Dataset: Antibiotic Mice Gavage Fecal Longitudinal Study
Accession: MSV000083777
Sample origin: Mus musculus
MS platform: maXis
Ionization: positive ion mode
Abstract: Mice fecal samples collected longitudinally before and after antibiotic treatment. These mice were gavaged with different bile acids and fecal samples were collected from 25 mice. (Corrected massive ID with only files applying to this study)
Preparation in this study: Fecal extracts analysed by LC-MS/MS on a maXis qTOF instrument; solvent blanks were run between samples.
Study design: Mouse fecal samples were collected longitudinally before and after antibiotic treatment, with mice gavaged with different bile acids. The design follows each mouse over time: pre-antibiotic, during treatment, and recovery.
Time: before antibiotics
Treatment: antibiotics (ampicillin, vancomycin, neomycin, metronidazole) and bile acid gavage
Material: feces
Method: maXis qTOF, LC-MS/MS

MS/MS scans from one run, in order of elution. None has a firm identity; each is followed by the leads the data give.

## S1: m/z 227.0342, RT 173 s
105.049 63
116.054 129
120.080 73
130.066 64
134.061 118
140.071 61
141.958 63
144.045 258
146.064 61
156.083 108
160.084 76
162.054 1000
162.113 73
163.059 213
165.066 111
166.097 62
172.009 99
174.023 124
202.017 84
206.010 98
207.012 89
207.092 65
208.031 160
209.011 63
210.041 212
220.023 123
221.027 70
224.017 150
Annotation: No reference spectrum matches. No confident formula.

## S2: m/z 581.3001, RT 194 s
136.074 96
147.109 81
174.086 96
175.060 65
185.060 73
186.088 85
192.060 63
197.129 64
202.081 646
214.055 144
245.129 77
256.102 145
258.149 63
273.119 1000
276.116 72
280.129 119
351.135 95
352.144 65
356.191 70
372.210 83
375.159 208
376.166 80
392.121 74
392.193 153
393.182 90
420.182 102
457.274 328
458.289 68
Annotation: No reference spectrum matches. No confident formula. Low-mass fragments fit 174.086 C6H12N3O3+.

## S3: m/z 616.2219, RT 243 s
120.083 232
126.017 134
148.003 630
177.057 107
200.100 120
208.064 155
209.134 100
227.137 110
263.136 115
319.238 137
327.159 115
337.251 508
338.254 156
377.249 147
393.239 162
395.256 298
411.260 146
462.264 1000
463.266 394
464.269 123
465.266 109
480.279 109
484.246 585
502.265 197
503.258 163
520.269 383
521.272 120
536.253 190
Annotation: Best ion formula, uncertain: C26H43NNaO10S2+. Another ion of the same compound would help confirm this.
Assigned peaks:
208.064 C7H14NO4S+
209.134 C11H22NaS+
395.256 C24H36NaO3+
502.265 C24H40NO10+ (loss of C2H3NaS2)
503.258 C26H40NaO8+ (loss of H3NO2S2)
520.269 C26H43NNaO6S+ (loss of O4S)
536.253 C24H42NO10S+ (loss of C2HNaS)
